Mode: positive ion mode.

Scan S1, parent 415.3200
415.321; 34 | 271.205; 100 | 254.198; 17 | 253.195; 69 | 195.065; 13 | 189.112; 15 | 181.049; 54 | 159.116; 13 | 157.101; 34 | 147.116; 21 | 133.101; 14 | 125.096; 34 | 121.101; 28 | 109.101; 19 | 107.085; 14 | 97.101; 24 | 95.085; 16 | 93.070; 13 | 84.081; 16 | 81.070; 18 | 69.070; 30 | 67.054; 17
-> By mass alone: 159.116 C12H15+, 157.101 C12H13+, 133.101 C10H13+, 125.096 C8H13O+, 121.101 C9H13+, 109.101 C8H13+, 107.085 C8H11+, 97.101 C7H13+, 95.085 C7H11+, 93.070 C7H9+, 84.081 C5H10N+, 81.070 C6H9+, 69.070 C5H9+, 67.054 C5H7+. Commonly read as 84.081 (lysine or pipecolate immonium), though other structures fit. Formula: undetermined. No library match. Retention time: 230 s.

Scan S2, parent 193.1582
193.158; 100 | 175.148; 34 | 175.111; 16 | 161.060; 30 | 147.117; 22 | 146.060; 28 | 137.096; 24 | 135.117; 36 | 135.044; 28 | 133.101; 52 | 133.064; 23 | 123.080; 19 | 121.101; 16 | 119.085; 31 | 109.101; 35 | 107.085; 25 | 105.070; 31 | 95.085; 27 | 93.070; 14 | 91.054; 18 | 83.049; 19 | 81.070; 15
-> C13H21O+; most likely C13H20O as [M+H]+. No structure assigned. Retention time: 226 s.
Candidates for C13H20O [M+H]+, with the chance of each: Ionone, CC(=O)C=CC1C(C)=CCCC1(C)C 0.09 | 1-(3-methyl-6-prop-1-en-2-ylcyclohex-2-en-1-yl)propan-2-one, C=C(C)C1CCC(C)=CC1CC(C)=O 0.05 | pseudoionone, CC(=O)C=CC=C(C)CCC=C(C)C 0.04 | not listed 0.82
Assigned peaks: 81.070: C6H9+ | 83.049: C5H7O+ | 91.054: C7H7+ | 93.070: C7H9+ | 95.085: C7H11+ | 105.070: C8H9+ | 107.085: C8H11+ | 109.101: C8H13+ | 119.085: C9H11+ | 121.101: C9H13+ | 123.080: C8H11O+ | 133.101: C10H13+ | 135.117: C10H15+ | 137.096: C9H13O+ | 147.117: C11H15+ | 175.148: C13H19+ | 193.158: C13H21O+ (precursor)

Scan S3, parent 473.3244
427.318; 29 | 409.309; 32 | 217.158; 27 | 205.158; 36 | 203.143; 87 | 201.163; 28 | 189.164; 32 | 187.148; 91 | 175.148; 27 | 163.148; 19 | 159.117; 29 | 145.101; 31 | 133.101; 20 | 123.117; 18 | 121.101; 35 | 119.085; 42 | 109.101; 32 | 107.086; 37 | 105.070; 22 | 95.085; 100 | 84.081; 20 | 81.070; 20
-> Precursor loses CH2O2 to 427.318, CH2O2 + H2O to 409.309. By mass alone: 163.148 C12H19+, 159.117 C12H15+, 145.101 C11H13+, 133.101 C10H13+, 123.117 C9H15+, 121.101 C9H13+, 119.085 C9H11+, 109.101 C8H13+, 107.086 C8H11+, 105.070 C8H9+, 95.085 C7H11+, 84.081 C5H10N+, 81.070 C6H9+. Commonly read as 84.081 (lysine or pipecolate immonium), though other structures fit. Formula: undetermined. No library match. Retention time: 230 s.

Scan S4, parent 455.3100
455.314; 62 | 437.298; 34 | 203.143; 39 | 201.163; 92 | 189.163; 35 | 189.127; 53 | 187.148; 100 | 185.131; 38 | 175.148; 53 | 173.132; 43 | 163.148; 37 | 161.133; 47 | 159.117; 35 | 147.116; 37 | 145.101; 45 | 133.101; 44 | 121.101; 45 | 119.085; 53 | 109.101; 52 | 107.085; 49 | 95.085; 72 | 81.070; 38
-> Best ion formula, uncertain: C24H43N2O6+. This scan alone may not settle the call. Retention time: 228 s.
Assigned peaks: 81.070: C6H9+ | 95.085: C7H11+ | 107.085: C8H11+ | 109.101: C8H13+ | 119.085: C9H11+ | 121.101: C9H13+ | 133.101: C10H13+ | 145.101: C11H13+ | 147.116: C11H15+ | 159.117: C12H15+ | 161.133: C12H17+ | 163.148: C12H19+ | 173.132: C13H17+ | 175.148: C13H19+ | 187.148: C14H19+ | 189.127: C13H17O+ | 189.163: C14H21+ | 201.163: C15H21+ | 203.143: C14H19O+ | 455.314: C24H43N2O6+ (precursor)

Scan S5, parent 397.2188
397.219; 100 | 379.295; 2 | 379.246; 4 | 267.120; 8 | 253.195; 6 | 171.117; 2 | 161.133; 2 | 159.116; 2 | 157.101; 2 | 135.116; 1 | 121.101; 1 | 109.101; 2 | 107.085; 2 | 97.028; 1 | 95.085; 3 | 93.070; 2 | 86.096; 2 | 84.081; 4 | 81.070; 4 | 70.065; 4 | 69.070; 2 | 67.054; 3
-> By mass alone: 171.117 C13H15+, 161.133 C12H17+, 159.116 C12H15+, 157.101 C12H13+, 135.116 C10H15+, 121.101 C9H13+, 109.101 C8H13+, 107.085 C8H11+, 97.028 C5H5O2+, 95.085 C7H11+, 93.070 C7H9+, 86.096 C5H12N+, 84.081 C5H10N+, 81.070 C6H9+, 70.065 C4H8N+, 69.070 C5H9+, 67.054 C5H7+. Commonly read as 84.081 (lysine or pipecolate immonium), 70.065 (proline immonium), though other structures fit. Formula: undetermined. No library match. Retention time: 229 s.

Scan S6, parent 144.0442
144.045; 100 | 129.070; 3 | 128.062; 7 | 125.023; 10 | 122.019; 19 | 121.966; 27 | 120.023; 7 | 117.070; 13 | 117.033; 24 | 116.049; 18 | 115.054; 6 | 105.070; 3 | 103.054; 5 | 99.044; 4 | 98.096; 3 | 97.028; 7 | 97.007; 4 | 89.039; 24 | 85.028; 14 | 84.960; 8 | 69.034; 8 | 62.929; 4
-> Best ion formula, uncertain: C9H6NO+. Retention time: 230 s.

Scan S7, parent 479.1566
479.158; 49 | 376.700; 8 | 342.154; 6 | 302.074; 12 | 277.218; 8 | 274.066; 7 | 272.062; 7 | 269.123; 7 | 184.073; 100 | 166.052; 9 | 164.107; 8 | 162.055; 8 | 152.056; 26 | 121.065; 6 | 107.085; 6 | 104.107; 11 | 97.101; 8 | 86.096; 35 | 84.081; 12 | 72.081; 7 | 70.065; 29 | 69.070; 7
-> By mass alone: 164.107 C10H14NO+, 121.065 C8H9O+, 107.085 C8H11+, 104.107 C5H14NO+, 97.101 C7H13+, 86.096 C5H12N+, 84.081 C5H10N+, 72.081 C4H10N+, 70.065 C4H8N+, 69.070 C5H9+. Commonly read as 70.065 (proline immonium), though other structures fit. Formula: undetermined. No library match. Retention time: 228 s.

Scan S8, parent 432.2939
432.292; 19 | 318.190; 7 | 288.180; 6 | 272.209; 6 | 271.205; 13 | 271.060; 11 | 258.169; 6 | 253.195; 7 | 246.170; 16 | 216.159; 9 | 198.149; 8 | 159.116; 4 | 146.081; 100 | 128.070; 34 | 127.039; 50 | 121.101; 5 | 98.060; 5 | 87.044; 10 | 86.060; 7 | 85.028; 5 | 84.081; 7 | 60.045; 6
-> Best ion formula, uncertain: C22H42NO7+. Retention time: 227 s.
Assigned peaks: 60.045: C2H6NO+ | 84.081: C5H10N+ | 85.028: C4H5O2+ | 86.060: C4H8NO+ | 87.044: C4H7O2+ | 98.060: C5H8NO+ | 121.101: C9H13+ | 127.039: C6H7O3+ | 128.070: C6H10NO2+ | 146.081: C6H12NO3+ | 159.116: C12H15+ | 198.149: C11H20NO2+ | 216.159: C11H22NO3+ | 246.170: C12H24NO4+ | 253.195: C19H25+ | 258.169: C13H24NO4+ | 271.205: C19H27O+ | 288.180: C14H26NO5+ | 318.190: C15H28NO6+ | 432.292: C22H42NO7+ (precursor)

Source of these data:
Source given for the study: C57BL/6N
Mass spectrometer: Q Exactive
Extract: methanol-water (1:1)
Time: necropsy
Method: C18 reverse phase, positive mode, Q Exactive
Material: control food
Latitude and longitude as deposited: 42.06 N, 87.67 W
Data set: ONR Primary - Stool
Repository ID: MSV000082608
